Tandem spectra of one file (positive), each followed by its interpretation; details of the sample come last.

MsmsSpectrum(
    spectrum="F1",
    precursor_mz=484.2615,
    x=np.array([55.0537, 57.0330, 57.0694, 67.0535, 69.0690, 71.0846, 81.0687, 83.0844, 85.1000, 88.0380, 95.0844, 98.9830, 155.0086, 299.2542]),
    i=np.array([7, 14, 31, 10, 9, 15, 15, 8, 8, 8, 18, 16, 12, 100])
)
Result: Small ions: 67.0535 C5H7+, 57.0694 C4H9+, 57.0330 C3H5O+, 55.0537 C4H7+. Retention time: 7.4 min.

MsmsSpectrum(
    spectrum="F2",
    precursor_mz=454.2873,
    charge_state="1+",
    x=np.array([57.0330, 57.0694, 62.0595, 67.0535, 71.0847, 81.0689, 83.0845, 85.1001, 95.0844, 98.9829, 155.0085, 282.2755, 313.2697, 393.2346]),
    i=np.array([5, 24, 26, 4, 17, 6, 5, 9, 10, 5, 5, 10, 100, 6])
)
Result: Small ions: 71.0847 C5H11+, 62.0595 C2H8NO+, 57.0694 C4H9+. Retention time: 7.4 min.

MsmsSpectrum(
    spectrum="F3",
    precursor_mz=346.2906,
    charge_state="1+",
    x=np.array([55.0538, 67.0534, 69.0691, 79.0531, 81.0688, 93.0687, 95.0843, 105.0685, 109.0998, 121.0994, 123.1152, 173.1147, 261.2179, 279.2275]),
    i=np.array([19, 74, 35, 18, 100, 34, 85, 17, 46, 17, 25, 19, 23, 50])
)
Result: Small ions: 69.0691 C5H9+, 67.0534 C5H7+, 55.0538 C4H7+. Retention time: 7.4 min.

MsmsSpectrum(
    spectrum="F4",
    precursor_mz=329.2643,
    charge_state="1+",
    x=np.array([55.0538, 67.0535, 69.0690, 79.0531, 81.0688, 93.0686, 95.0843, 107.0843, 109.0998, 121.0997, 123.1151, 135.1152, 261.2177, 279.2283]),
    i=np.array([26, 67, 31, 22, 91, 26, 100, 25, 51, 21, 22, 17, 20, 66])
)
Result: Small ions: 69.0690 C5H9+, 67.0535 C5H7+, 55.0538 C4H7+. Retention time: 7.5 min.

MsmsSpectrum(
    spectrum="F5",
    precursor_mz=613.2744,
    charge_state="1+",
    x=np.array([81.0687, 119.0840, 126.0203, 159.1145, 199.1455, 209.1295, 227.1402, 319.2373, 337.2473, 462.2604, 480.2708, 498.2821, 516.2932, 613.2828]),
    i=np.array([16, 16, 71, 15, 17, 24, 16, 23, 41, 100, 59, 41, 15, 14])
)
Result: No confident match or formula. Retention time: 7.5 min.

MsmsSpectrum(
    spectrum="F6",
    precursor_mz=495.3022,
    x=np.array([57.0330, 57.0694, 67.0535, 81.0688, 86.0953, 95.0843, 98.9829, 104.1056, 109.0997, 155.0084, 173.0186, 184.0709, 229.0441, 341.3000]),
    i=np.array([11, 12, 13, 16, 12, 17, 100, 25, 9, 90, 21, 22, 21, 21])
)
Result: Small ions: 67.0535 C5H7+, 57.0694 C4H9+, 57.0330 C3H5O+. Retention time: 7.5 min.

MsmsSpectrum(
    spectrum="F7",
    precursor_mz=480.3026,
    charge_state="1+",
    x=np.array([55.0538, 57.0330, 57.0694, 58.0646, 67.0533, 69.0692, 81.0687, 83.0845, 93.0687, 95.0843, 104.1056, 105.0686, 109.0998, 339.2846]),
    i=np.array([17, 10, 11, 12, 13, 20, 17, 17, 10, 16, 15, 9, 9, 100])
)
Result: Precursor loses C2H8NO4P to 339.2846. Small ions: 69.0692 C5H9+, 58.0646 C3H8N+, 57.0694 C4H9+, 57.0330 C3H5O+, 55.0538 C4H7+. Retention time: 7.5 min.

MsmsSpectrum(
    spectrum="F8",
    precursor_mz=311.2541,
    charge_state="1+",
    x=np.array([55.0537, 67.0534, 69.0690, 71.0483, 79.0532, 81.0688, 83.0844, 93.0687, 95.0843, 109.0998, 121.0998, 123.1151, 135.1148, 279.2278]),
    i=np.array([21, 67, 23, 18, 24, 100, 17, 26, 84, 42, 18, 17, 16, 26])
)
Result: Precursor loses CH4O to 279.2278. Small ions: 69.0690 C5H9+, 67.0534 C5H7+, 55.0537 C4H7+. Retention time: 7.5 min.

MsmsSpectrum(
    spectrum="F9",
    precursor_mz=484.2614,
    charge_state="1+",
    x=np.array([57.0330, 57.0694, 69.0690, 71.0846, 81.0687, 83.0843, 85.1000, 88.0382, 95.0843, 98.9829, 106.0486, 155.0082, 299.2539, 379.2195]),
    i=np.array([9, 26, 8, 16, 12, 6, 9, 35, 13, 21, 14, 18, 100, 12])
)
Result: Small ions: 69.0690 C5H9+, 57.0694 C4H9+, 57.0330 C3H5O+. Retention time: 7.5 min.

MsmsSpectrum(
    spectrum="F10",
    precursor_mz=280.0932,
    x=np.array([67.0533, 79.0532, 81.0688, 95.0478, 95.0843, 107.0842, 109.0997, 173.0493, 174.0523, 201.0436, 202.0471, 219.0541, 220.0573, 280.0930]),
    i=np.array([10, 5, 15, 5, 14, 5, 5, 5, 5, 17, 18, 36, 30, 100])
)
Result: Best ion formula, uncertain: C8H20NNaO6P+. This spectrum alone may not be enough to confirm it. Retention time: 7.5 min.

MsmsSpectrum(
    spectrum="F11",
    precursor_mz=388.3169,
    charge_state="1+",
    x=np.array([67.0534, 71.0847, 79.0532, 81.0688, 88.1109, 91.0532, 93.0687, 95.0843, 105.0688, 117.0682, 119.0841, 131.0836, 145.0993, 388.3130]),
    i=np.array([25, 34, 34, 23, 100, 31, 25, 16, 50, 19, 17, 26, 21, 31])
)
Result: Small ions: 71.0847 C5H11+, 67.0534 C5H7+. Retention time: 7.5 min.

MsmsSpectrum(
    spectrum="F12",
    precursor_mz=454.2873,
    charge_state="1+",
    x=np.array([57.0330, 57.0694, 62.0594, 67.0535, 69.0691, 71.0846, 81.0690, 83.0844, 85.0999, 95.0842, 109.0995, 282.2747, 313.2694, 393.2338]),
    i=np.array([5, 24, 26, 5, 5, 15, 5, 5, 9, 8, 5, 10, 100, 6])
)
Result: Small ions: 62.0594 C2H8NO+, 57.0694 C4H9+. Retention time: 7.5 min.

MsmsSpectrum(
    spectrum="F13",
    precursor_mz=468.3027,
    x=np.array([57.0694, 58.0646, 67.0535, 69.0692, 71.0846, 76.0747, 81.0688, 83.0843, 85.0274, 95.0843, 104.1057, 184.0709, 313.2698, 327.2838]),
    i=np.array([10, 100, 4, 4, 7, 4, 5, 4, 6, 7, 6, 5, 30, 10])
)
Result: Precursor loses C2H8NO4P to 327.2838. Small ions: 58.0646 C3H8N+, 57.0694 C4H9+. Retention time: 7.5 min.

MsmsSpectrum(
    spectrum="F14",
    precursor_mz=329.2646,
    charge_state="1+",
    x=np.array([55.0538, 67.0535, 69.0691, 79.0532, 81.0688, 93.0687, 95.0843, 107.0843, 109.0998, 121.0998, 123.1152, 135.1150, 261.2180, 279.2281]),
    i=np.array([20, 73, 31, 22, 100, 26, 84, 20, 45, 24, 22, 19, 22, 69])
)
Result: Small ions: 69.0691 C5H9+, 67.0535 C5H7+, 55.0538 C4H7+. Retention time: 7.5 min.

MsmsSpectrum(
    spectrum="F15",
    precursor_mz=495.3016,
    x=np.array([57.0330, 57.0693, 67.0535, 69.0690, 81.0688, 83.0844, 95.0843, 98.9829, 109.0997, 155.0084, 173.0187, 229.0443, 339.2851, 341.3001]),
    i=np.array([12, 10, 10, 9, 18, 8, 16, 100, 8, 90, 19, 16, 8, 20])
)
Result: Small ions: 69.0690 C5H9+, 67.0535 C5H7+, 57.0693 C4H9+, 57.0330 C3H5O+. Retention time: 7.5 min.

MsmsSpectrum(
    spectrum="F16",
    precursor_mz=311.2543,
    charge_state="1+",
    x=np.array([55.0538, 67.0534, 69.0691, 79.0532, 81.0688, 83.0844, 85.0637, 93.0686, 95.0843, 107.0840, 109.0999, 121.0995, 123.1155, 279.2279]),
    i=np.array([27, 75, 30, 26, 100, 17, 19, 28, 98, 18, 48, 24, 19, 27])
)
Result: Precursor loses CH4O to 279.2279. Small ions: 69.0691 C5H9+, 67.0534 C5H7+, 55.0538 C4H7+. Retention time: 7.5 min.

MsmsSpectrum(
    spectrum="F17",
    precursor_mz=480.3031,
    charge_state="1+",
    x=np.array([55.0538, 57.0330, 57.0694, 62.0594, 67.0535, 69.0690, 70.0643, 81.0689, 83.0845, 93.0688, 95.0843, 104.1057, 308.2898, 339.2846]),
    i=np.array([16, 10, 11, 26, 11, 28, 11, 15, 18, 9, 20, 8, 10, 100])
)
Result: Best ion formula, uncertain: C23H45NO7P+. What was isolated is the M+2 isotope of that ion. Retention time: 7.5 min.

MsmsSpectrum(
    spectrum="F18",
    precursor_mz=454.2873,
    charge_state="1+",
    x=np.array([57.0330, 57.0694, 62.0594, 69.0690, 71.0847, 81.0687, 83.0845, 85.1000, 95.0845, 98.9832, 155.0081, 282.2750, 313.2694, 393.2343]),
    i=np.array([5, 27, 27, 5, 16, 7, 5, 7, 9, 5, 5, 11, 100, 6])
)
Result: Precursor loses C2H8NO4P to 313.2694. Small ions: 71.0847 C5H11+, 62.0594 C2H8NO+, 57.0694 C4H9+, 57.0330 C3H5O+. Retention time: 7.5 min.

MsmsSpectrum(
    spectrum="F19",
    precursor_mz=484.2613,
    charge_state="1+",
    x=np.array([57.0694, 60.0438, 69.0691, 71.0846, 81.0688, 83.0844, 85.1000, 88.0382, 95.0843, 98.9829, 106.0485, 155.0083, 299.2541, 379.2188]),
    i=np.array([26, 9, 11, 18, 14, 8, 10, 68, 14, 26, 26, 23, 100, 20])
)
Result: Small ions: 69.0691 C5H9+, 60.0438 C2H6NO+, 57.0694 C4H9+. Retention time: 7.5 min.

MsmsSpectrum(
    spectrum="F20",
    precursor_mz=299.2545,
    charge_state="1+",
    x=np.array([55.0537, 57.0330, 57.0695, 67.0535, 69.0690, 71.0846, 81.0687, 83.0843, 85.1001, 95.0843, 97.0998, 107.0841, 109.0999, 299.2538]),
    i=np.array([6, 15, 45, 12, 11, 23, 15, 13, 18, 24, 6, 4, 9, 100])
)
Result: Small ions: 67.0535 C5H7+, 57.0695 C4H9+, 57.0330 C3H5O+, 55.0537 C4H7+. Retention time: 7.6 min.

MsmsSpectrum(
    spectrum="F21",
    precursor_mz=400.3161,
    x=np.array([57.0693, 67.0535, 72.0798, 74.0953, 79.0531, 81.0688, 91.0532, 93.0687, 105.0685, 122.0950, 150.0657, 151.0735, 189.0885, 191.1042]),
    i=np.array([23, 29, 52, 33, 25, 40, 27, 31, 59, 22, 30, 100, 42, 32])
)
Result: Small ions: 67.0535 C5H7+, 57.0693 C4H9+. Retention time: 7.6 min.

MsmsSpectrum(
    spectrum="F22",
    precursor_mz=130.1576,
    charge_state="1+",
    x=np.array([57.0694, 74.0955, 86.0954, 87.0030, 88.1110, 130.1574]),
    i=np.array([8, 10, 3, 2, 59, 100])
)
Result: Precursor loses C3H6 to 88.1110, C4H8 to 74.0955. Small ions: 57.0694 C4H9+. Retention time: 7.6 min.

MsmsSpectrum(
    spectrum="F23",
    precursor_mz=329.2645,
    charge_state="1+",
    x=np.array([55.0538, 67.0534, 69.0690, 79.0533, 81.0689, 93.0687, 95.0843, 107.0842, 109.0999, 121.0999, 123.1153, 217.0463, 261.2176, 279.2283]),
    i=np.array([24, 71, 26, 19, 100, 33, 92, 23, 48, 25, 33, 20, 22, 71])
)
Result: Small ions: 69.0690 C5H9+, 67.0534 C5H7+, 55.0538 C4H7+. Retention time: 7.6 min.

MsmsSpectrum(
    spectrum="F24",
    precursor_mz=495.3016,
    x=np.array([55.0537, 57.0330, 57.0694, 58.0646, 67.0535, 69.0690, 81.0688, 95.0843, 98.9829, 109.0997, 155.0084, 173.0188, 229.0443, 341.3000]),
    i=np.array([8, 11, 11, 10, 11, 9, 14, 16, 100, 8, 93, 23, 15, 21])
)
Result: Small ions: 69.0690 C5H9+, 67.0535 C5H7+, 58.0646 C3H8N+, 57.0694 C4H9+, 57.0330 C3H5O+, 55.0537 C4H7+. Retention time: 7.6 min.

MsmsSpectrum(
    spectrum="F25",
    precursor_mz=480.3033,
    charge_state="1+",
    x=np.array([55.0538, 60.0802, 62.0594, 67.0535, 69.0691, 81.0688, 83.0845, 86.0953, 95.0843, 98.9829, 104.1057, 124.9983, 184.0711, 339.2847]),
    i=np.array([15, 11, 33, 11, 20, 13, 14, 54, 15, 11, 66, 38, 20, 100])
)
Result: Precursor loses C2H8NO4P to 339.2847. Small ions: 69.0691 C5H9+, 67.0535 C5H7+, 62.0594 C2H8NO+, 60.0802 C3H10N+, 55.0538 C4H7+. Retention time: 7.6 min.

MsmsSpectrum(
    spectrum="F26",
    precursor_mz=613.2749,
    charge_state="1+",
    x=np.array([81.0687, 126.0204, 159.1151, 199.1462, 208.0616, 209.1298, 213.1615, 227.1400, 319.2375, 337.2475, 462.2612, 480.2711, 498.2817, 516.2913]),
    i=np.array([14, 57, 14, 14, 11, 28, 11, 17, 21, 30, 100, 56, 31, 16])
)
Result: Unassigned. Retention time: 7.6 min.

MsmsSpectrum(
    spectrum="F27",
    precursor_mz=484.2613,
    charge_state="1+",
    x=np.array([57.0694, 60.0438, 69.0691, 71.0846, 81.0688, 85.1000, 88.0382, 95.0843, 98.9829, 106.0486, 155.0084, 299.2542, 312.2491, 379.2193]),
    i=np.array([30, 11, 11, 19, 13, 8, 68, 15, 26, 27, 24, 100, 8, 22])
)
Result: Small ions: 69.0691 C5H9+, 60.0438 C2H6NO+, 57.0694 C4H9+. Retention time: 7.6 min.

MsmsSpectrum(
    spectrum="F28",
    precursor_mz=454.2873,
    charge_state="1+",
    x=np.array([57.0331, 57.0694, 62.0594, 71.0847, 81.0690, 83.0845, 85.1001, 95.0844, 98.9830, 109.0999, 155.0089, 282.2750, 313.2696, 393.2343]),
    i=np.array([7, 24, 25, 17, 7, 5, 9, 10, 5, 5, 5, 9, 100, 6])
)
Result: Small ions: 71.0847 C5H11+, 62.0594 C2H8NO+, 57.0694 C4H9+, 57.0331 C3H5O+. Retention time: 7.6 min.

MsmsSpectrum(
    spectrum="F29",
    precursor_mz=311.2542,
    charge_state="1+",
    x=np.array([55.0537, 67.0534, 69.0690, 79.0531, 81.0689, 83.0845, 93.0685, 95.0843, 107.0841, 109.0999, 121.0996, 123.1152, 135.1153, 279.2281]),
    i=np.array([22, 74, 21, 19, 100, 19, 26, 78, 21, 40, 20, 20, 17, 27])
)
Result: Precursor loses CH4O to 279.2281. Small ions: 67.0534 C5H7+, 55.0537 C4H7+. Retention time: 7.6 min.

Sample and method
Sample origin: Mus musculus
Acquired on: Q Exactive
Method: Q Exactive
Strain: C57BL/6J
Material: feces
Title: Hyperglycemic Gut Antibiotic Resilience
Keywords: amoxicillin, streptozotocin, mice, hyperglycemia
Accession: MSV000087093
